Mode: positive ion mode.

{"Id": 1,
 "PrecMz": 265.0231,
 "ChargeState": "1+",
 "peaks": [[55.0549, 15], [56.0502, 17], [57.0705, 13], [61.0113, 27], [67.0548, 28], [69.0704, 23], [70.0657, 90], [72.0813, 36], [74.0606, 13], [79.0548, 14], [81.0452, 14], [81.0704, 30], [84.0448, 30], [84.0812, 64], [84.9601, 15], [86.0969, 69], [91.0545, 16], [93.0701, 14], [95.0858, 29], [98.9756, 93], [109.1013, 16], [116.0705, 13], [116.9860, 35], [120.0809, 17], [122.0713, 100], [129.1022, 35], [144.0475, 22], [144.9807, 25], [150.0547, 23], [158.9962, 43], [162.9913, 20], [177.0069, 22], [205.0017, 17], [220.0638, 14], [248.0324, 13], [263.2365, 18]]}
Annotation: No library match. No confident formula. Precursor loses C2H4O2 to 205.0017, C6H12O6 to 84.9601. Small ions: 116.0705 C5H10NO2+, 84.0812 C5H10N+, 84.0448 C4H6NO+, 81.0452 C4H5N2+, 74.0606 C3H8NO+, 70.0657 C4H8N+, 57.0705 C4H9+, 56.0502 C3H6N+, 55.0549 C4H7+. Commonly read as 84.0812 (lysine or pipecolate immonium), 84.0448 (glutamate or glutamine fragment), 70.0657 (proline immonium), though other structures fit. Retention time: 1.6 min.

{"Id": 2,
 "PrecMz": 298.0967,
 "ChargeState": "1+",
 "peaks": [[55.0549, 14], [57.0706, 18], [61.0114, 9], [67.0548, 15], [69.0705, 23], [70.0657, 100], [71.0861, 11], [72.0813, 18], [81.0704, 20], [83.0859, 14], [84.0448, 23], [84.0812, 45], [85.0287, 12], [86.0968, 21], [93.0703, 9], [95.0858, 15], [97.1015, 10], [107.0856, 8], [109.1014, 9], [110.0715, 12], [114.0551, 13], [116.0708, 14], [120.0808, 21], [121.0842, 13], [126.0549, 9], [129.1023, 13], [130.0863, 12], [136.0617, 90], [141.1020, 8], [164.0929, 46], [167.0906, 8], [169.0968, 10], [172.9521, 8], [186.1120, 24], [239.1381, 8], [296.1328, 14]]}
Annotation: Likely 5'-methylthioadenosine, CSCC1OC(n2cnc3c(N)ncnc32)C(O)C1O (C11H15N5O3S, [M+H]+). Likely class: 5'-deoxyribonucleosides. Confidence 0.76. Retention time: 1.6 min.
Peak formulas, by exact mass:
- 55.0549 = C4H7+
- 57.0706 = C4H9+
- 61.0114 = C2H5S+
- 67.0548 = C5H7+
- 69.0705 = C5H9+
- 70.0657 = C4H8N+
- 71.0861 = C5H11+
- 72.0813 = C4H10N+
- 81.0704 = C6H9+
- 83.0859 = C6H11+
- 84.0448 = C4H6NO+
- 84.0812 = C5H10N+
- 85.0287 = C4H5O2+
- 86.0968 = C5H12N+
- 93.0703 = C7H9+
- 95.0858 = C7H11+
- 97.1015 = C7H13+
- 107.0856 = C8H11+
- 109.1014 = C8H13+
- 110.0715 = C5H8N3+
- 114.0551 = C5H8NO2+
- 116.0708 = C5H10NO2+
- 120.0808 = C8H10N+
- 126.0549 = C6H8NO2+
- 129.1023 = C6H13N2O+
- 130.0863 = C6H12NO2+
- 136.0617 = C5H6N5+ protonated adenine
- 141.1020 = C7H13N2O+
- 164.0929 = C7H10N5+
- 169.0968 = C8H13N2O2+
Ranked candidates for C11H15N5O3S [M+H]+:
- 5'-methylthioadenosine, CSCC1OC(n2cnc3c(N)ncnc32)C(O)C1O 0.76
- other 0.24

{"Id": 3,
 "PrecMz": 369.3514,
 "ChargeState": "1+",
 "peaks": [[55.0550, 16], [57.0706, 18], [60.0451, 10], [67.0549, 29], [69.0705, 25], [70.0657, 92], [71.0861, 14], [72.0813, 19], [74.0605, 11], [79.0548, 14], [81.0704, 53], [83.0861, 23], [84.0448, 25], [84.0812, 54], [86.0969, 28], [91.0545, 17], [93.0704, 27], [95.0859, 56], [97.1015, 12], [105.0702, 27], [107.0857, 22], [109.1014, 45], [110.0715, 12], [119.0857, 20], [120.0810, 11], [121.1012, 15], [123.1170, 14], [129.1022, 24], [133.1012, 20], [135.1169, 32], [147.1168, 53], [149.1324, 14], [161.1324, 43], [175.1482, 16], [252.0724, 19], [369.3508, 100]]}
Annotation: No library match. No confident formula. Small ions: 161.1324 C12H17+, 149.1324 C11H17+, 147.1168 C11H15+, 135.1169 C10H15+, 133.1012 C10H13+, 123.1170 C9H15+, 121.1012 C9H13+, 120.0810 C8H10N+, 119.0857 C9H11+, 110.0715 C5H8N3+, 109.1014 C8H13+, 107.0857 C8H11+, 105.0702 C8H9+, 97.1015 C7H13+, 95.0859 C7H11+, 93.0704 C7H9+, 91.0545 C7H7+, 86.0969 C5H12N+, 84.0812 C5H10N+, 84.0448 C4H6NO+, 83.0861 C6H11+, 81.0704 C6H9+, 79.0548 C6H7+, 74.0605 C3H8NO+, 72.0813 C4H10N+, 71.0861 C5H11+, 70.0657 C4H8N+, 69.0705 C5H9+, 67.0549 C5H7+, 60.0451 C2H6NO+, 57.0706 C4H9+, 55.0550 C4H7+. Commonly read as 91.0545 (benzyl or tropylium), 86.0969 (leucine or isoleucine immonium), 84.0812 (lysine or pipecolate immonium), though other structures fit. Retention time: 1.6 min.

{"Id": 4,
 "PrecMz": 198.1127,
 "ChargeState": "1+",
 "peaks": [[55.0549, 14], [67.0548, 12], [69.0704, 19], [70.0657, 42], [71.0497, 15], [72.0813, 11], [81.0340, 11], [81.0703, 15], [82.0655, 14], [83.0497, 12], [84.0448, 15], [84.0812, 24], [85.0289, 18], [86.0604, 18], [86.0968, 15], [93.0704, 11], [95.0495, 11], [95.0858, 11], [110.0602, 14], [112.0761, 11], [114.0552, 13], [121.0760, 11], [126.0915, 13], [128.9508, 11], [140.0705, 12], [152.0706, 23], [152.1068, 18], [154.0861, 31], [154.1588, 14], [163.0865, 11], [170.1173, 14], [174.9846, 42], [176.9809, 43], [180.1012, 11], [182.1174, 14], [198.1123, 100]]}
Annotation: Composition C10H16NO3+; not identified further. Confidence 0.92. Retention time: 1.7 min.
Peak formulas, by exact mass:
- 55.0549 = C4H7+
- 67.0548 = C5H7+
- 69.0704 = C5H9+
- 70.0657 = C4H8N+
- 71.0497 = C4H7O+
- 72.0813 = C4H10N+
- 81.0340 = C5H5O+
- 81.0703 = C6H9+
- 82.0655 = C5H8N+
- 83.0497 = C5H7O+
- 84.0448 = C4H6NO+
- 84.0812 = C5H10N+
- 85.0289 = C4H5O2+
- 86.0604 = C4H8NO+
- 86.0968 = C5H12N+
- 93.0704 = C7H9+
- 95.0495 = C6H7O+
- 95.0858 = C7H11+
- 110.0602 = C6H8NO+ (loss of C4H8O2)
- 112.0761 = C6H10NO+ (loss of C4H6O2)
- 114.0552 = C5H8NO2+ (loss of C5H8O)
- 126.0915 = C7H12NO+ (loss of C3H4O2)
- 140.0705 = C7H10NO2+ (loss of C3H6O)
- 152.0706 = C8H10NO2+ (loss of C2H6O)
- 152.1068 = C9H14NO+ (loss of CH2O2)
- 154.0861 = C8H12NO2+ (loss of C2H4O)
- 170.1173 = C9H16NO2+ (loss of CO)
- 198.1123 = C10H16NO3+ (precursor)
Ranked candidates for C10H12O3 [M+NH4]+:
- Coniferyl alcohol, COc1cc(C=CCO)ccc1O 0.11
- other 0.89

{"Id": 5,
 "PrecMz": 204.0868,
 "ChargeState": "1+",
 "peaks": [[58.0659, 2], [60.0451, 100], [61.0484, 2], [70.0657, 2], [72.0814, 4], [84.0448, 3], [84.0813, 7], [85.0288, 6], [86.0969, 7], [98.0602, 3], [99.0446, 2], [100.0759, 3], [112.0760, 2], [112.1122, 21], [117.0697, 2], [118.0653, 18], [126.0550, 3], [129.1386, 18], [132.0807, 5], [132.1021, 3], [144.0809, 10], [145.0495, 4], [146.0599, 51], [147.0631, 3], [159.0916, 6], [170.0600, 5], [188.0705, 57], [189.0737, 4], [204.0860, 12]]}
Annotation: Ion formula probably C8H14NO5+. This scan alone may not settle the call. Retention time: 1.7 min.

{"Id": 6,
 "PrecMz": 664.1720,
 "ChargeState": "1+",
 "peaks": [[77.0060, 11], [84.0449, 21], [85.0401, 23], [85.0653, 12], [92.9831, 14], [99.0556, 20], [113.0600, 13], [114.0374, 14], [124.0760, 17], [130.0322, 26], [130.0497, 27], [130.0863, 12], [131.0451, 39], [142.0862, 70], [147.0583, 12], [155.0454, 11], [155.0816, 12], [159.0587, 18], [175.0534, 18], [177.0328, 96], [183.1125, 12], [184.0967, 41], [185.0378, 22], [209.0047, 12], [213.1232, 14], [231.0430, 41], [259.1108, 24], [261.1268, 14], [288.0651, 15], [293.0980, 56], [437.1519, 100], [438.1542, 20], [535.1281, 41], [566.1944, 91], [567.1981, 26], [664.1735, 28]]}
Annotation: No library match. No confident formula. Small ions: 155.0454 C6H7N2O3+, 130.0863 C6H12NO2+, 130.0497 C5H8NO3+, 124.0760 C7H10NO+, 113.0600 C6H9O2+, 99.0556 C4H7N2O+, 85.0653 C5H9O+, 85.0401 C3H5N2O+, 84.0449 C4H6NO+. Commonly read as 84.0449 (glutamate or glutamine fragment), though other structures fit. Retention time: 1.7 min.

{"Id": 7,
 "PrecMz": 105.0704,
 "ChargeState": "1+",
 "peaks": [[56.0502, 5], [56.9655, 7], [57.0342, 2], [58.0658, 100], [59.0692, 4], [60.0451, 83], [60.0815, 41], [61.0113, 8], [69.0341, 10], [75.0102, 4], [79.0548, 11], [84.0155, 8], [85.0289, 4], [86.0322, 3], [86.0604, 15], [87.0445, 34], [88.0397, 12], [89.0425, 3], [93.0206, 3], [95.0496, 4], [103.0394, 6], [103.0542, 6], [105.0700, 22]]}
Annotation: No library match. No confident formula. Small ions: 103.0542 C8H7+, 79.0548 C6H7+. Retention time: 1.7 min.

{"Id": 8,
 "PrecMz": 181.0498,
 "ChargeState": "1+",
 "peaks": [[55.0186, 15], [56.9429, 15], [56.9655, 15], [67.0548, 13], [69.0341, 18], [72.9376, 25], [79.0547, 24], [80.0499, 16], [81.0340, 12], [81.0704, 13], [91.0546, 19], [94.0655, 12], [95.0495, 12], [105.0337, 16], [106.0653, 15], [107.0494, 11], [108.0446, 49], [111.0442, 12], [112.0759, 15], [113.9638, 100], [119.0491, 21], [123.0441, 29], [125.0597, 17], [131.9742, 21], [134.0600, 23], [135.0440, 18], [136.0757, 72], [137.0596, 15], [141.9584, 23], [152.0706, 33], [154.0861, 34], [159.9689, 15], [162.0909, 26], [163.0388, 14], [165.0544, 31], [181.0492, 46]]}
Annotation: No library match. No confident formula. Precursor loses H2O to 163.0388, CO2 to 137.0596, CH2O2 to 135.0440, C3H2O3 to 95.0495. Small ions: 111.0442 C6H7O2+, 108.0446 C6H6NO+, 107.0494 C7H7O+, 95.0495 C6H7O+, 91.0546 C7H7+, 81.0340 C5H5O+, 79.0547 C6H7+, 69.0341 C4H5O+, 67.0548 C5H7+, 55.0186 C3H3O+. Commonly read as 91.0546 (benzyl or tropylium), though other structures fit. Retention time: 1.7 min.

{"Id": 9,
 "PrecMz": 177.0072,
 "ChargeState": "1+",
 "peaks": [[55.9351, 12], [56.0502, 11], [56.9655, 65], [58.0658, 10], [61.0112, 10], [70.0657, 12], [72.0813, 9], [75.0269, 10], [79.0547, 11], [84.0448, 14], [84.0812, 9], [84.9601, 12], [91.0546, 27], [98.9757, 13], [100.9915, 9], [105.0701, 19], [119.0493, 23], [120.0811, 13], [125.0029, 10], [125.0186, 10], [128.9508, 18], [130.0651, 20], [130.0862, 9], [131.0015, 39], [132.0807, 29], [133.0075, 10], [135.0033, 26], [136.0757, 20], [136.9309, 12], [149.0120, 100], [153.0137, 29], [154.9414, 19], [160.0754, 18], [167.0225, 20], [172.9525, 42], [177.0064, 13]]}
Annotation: Likely iron adduct ion: FeC2H9N4O2+. Confidence 0.94. Retention time: 1.7 min.

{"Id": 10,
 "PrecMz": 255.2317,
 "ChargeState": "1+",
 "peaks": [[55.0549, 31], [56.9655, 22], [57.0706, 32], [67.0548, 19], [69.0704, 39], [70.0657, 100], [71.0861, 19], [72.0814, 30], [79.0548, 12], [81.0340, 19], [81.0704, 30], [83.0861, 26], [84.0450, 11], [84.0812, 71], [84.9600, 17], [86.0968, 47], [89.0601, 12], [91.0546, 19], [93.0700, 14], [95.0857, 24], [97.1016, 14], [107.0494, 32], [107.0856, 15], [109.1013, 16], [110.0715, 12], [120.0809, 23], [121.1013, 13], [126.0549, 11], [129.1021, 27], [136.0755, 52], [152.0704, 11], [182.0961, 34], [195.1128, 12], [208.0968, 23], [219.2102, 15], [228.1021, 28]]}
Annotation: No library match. No confident formula. Small ions: 109.1013 C8H13+, 97.1016 C7H13+, 95.0857 C7H11+, 89.0601 C4H9O2+, 83.0861 C6H11+, 81.0704 C6H9+, 71.0861 C5H11+, 69.0704 C5H9+, 67.0548 C5H7+, 57.0706 C4H9+, 55.0549 C4H7+. Retention time: 1.7 min.

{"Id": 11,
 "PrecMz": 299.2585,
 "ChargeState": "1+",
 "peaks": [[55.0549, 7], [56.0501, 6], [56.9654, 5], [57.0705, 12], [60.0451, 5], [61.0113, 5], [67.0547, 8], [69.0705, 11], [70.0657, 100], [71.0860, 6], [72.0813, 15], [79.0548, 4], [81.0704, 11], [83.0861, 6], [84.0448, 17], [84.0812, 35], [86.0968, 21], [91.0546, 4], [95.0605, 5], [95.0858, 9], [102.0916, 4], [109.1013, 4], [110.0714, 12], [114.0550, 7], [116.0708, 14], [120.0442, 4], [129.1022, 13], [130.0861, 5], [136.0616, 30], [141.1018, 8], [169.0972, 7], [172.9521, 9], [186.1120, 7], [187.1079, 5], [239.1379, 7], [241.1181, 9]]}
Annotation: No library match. No confident formula. Small ions: 95.0858 C7H11+, 86.0968 C5H12N+, 84.0812 C5H10N+, 84.0448 C4H6NO+, 83.0861 C6H11+, 81.0704 C6H9+, 72.0813 C4H10N+, 71.0860 C5H11+, 70.0657 C4H8N+, 69.0705 C5H9+, 67.0547 C5H7+, 60.0451 C2H6NO+, 57.0705 C4H9+, 56.0501 C3H6N+, 55.0549 C4H7+. Commonly read as 86.0968 (leucine or isoleucine immonium), 84.0812 (lysine or pipecolate immonium), 84.0448 (glutamate or glutamine fragment), though other structures fit. Retention time: 1.8 min.

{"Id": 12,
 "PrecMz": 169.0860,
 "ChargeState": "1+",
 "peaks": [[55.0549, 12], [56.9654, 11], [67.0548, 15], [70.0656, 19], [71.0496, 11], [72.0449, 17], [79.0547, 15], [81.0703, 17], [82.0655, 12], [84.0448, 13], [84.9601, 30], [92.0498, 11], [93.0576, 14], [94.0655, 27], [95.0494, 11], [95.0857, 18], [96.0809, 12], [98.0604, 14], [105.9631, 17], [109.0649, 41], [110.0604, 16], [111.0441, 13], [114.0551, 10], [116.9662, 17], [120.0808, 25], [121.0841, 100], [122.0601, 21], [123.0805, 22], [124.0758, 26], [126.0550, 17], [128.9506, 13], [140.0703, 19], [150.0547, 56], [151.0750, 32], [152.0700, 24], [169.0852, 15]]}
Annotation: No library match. No confident formula. Precursor loses H2O to 151.0750, CH2O2 to 123.0805, CH4S to 121.0841, C2H4O2 to 109.0649. Small ions: 124.0758 C7H10NO+, 123.0805 C8H11O+, 120.0808 C8H10N+, 114.0551 C5H8NO2+, 110.0604 C6H8NO+, 109.0649 C7H9O+, 98.0604 C5H8NO+, 96.0809 C6H10N+, 95.0857 C7H11+, 95.0494 C6H7O+, 94.0655 C6H8N+, 92.0498 C6H6N+, 81.0703 C6H9+, 79.0547 C6H7+, 71.0496 C4H7O+, 67.0548 C5H7+, 55.0549 C4H7+. Commonly read as 120.0808 (phenylalanine immonium), though other structures fit. Retention time: 1.8 min.

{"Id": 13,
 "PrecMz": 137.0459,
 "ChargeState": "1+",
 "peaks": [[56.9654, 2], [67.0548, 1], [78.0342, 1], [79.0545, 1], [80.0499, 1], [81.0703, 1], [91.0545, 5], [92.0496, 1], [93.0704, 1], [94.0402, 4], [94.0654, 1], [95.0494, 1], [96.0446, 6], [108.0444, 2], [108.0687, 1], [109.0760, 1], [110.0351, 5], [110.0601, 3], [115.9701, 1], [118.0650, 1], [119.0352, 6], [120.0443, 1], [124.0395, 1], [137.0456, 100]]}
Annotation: C5H5N4O+; most likely C5H4N4O as [M+H]+. No structure assigned. Retention time: 1.8 min.

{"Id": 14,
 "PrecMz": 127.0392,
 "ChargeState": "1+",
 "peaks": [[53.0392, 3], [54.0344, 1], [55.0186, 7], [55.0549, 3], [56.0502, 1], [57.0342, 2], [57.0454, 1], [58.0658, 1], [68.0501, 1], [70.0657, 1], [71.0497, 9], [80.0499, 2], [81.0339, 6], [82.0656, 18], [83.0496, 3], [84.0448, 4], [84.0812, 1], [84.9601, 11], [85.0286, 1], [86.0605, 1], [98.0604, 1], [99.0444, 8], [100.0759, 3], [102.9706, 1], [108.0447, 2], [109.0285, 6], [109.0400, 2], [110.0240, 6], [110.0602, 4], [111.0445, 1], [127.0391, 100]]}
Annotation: Composition C6H7O3+; not identified further. Retention time: 1.8 min.

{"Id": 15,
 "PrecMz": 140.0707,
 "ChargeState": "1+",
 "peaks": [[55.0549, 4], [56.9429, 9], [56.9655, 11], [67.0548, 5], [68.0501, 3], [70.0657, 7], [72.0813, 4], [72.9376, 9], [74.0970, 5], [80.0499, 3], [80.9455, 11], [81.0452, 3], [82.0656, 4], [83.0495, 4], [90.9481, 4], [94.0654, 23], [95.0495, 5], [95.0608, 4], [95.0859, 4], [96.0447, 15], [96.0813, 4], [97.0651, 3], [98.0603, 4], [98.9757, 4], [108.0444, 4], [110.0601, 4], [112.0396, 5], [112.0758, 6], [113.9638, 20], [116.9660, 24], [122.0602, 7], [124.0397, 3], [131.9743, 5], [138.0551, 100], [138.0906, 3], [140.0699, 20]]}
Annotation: Ion formula probably C7H10NO2+. Retention time: 1.8 min.

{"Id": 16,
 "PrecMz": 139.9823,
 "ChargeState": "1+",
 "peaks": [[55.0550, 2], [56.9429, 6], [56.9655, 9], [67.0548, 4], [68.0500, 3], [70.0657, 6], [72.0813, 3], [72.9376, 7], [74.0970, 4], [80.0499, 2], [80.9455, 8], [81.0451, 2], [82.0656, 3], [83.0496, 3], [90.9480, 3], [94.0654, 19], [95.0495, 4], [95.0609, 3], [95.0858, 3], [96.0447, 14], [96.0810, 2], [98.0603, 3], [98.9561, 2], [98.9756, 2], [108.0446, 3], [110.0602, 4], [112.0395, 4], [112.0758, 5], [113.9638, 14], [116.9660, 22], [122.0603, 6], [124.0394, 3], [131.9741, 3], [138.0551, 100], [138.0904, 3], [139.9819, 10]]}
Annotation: Reads as inorganic or metal-containing ion. This scan alone may not settle the call. Confidence 0.78. Retention time: 1.8 min.

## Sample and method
Species: Mus musculus
Acquired on: Q Exactive Plus
Health: acute Chagas disease
Material: liver
Method: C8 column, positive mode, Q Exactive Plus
Treatment: infected, vehicle (water)
Strain: C3H/HeJ
Time: 17 days after infection
Data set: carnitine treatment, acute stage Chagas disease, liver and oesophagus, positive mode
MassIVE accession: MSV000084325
